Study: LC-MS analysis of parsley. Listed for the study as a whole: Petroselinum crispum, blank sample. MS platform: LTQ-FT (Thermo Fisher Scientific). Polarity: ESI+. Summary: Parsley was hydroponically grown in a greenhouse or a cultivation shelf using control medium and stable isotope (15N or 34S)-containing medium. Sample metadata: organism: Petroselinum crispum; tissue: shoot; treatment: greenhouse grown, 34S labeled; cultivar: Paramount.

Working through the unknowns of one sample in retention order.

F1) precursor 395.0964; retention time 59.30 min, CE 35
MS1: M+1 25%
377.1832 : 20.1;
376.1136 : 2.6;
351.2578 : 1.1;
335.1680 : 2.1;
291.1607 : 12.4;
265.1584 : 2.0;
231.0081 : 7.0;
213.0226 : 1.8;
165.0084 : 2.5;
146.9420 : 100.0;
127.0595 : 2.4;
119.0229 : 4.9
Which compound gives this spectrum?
Composition C18H19O10+; not identified further. This scan alone may not settle the call. Some main peaks are unassigned, so the spectrum may be mixed.

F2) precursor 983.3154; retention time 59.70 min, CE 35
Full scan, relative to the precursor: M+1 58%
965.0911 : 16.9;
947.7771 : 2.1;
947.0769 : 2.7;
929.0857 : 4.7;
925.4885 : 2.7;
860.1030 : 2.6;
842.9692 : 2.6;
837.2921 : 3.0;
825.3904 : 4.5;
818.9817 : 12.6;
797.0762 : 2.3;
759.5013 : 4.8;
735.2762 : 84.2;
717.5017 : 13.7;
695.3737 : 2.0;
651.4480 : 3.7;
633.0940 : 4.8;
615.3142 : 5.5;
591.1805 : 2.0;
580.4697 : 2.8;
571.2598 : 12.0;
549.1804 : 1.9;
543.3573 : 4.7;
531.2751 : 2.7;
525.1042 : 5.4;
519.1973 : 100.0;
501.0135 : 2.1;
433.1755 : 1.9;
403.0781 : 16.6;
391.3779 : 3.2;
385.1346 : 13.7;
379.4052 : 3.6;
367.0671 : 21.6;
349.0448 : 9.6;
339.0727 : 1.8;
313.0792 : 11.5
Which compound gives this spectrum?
Ion formula probably C46H56NaO22+. Confidence 0.61.
Peak assignments: m/z 735.2762 C41H44NaO11+; m/z 403.0781 C21H16NaO7+; m/z 385.1346 C14H25O12+; m/z 367.0671 C16H15O10+

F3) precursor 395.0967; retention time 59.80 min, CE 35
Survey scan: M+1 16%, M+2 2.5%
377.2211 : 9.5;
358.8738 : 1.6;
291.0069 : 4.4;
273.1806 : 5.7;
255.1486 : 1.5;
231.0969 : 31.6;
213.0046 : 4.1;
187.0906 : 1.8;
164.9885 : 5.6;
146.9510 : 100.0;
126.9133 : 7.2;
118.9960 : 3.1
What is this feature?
Composition C18H19O10+; not identified further. This scan alone may not settle the call. Some main peaks are unassigned, so the spectrum may be mixed.

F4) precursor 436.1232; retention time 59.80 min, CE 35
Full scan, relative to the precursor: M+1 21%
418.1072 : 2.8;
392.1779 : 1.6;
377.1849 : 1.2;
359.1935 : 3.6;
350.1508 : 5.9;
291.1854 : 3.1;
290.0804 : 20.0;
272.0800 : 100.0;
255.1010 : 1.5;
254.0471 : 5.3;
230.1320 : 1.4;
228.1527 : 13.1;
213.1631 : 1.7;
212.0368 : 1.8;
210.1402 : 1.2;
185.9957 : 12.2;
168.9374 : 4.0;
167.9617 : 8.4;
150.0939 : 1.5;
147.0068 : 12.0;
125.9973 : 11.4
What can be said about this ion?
Ion formula probably C20H22NO10+. Another ion of the same compound would help confirm this. Some main peaks are unassigned, so the spectrum may be mixed.

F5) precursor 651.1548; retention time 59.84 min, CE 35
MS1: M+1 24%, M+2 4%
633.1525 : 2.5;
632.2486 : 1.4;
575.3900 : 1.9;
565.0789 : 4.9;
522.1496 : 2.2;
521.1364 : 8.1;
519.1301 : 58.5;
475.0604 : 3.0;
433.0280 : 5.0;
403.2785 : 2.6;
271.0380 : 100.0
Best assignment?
Composition C29H31O17+; not identified further. This scan alone may not settle the call. Confidence 0.98.
Peak assignments: m/z 519.1301 C28H23O10+

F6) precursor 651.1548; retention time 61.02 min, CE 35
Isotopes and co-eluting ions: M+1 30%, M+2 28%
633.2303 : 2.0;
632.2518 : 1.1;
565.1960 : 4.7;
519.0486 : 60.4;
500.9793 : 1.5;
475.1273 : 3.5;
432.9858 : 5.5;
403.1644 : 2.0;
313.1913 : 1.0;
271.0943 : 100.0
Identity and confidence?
Composition C29H31O17+; not identified further. This scan alone may not settle the call.

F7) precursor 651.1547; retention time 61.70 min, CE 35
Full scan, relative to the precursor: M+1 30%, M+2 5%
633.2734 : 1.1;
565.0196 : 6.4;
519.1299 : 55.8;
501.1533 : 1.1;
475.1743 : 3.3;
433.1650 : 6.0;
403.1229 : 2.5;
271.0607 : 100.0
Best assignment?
C29H31O17+; most likely C29H30O17 as [M+H]+. No structure assigned. This scan alone may not settle the call. Confidence 0.77.
Peak assignments: m/z 519.1299 C28H23O10+; m/z 433.1650 C26H25O6+; m/z 271.0607 C15H11O5+

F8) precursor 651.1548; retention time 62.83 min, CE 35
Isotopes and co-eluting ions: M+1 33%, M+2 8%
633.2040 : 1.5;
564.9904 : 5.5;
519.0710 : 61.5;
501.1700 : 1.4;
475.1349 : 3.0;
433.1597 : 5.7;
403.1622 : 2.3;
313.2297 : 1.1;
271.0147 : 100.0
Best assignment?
Composition C29H31O17+; not identified further. This scan alone may not settle the call.

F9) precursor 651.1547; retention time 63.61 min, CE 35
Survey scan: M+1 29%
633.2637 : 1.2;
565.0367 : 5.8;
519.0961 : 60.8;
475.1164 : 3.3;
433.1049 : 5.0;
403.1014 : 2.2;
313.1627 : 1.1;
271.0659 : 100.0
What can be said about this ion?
Composition C29H31O17+; not identified further. This scan alone may not settle the call. Confidence 0.98.
Peak assignments: m/z 519.0961 C20H23O16+; m/z 271.0659 C8H15O10+

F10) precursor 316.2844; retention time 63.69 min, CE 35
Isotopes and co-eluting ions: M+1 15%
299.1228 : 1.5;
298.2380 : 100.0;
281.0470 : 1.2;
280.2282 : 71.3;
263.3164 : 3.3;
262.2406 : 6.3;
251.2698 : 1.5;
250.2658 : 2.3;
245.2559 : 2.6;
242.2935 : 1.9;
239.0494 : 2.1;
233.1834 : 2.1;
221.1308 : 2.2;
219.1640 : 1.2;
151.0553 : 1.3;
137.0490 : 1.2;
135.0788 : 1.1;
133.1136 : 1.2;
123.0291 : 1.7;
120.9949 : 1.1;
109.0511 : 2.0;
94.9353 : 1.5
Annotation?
Ion formula probably C18H38NO3+. This scan alone may not settle the call. Some main peaks are unassigned, so the spectrum may be mixed.

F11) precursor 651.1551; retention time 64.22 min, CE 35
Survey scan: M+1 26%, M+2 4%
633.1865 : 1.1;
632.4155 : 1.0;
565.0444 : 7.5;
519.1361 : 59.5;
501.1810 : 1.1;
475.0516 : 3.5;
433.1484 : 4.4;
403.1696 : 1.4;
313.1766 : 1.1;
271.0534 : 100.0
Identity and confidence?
Composition C29H31O17+; not identified further. This scan alone may not settle the call. Confidence 0.98.
Peak assignments: m/z 565.0444 C23H17O17+ (C6H14 lost); m/z 519.1361 C21H27O15+; m/z 433.1484 C22H25O9+

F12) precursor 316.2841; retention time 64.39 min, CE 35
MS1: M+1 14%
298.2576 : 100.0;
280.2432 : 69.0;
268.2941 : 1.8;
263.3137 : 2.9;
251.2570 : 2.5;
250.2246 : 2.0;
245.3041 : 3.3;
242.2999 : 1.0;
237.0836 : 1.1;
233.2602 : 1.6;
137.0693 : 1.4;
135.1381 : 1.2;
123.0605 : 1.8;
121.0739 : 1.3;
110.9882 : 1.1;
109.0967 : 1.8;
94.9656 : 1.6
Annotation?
Ion formula probably C18H38NO3+. This scan alone may not settle the call. Some main peaks are unassigned, so the spectrum may be mixed.

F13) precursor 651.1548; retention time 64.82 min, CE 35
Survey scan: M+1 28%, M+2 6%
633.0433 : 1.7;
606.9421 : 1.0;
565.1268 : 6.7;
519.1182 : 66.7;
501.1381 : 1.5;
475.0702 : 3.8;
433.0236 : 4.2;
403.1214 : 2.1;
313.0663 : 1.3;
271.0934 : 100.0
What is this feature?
Composition C29H31O17+; not identified further. This scan alone may not settle the call. Some main peaks are unassigned, so the spectrum may be mixed.

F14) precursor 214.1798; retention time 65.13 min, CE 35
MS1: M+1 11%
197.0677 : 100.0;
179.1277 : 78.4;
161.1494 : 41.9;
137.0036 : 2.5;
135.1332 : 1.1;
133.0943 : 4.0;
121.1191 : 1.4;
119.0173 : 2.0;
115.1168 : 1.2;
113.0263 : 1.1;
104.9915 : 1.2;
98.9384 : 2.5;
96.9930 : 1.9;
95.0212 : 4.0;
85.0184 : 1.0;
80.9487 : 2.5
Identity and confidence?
Composition C12H24NO2+; not identified further. This scan alone may not settle the call. Some main peaks are unassigned, so the spectrum may be mixed.

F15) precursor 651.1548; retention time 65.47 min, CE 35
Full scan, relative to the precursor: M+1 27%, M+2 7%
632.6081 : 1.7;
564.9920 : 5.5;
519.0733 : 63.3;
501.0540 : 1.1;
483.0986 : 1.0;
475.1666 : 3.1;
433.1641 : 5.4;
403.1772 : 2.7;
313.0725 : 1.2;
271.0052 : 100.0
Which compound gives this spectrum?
Composition C29H31O17+; not identified further. This scan alone may not settle the call.
